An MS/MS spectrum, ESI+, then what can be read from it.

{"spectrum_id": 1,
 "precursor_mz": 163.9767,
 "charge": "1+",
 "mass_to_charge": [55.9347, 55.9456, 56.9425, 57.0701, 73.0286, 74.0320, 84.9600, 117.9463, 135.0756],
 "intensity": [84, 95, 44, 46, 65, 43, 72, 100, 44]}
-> Likely inorganic or metal-containing ion. (p = 0.80). tR 12.2 min. Collision energy 35.

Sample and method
Organism or sample type: Vibrio cholerae
MS platform: Thermo Fusion Orbitrap
Study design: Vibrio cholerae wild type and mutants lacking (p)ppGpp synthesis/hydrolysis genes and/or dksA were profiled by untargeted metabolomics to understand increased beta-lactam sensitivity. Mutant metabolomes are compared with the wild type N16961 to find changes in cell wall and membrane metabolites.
Run details: method: rp pos; material: bacterial cells; strain: N16961 background; factor: mutanat; sample source: Bacterial origin
Project: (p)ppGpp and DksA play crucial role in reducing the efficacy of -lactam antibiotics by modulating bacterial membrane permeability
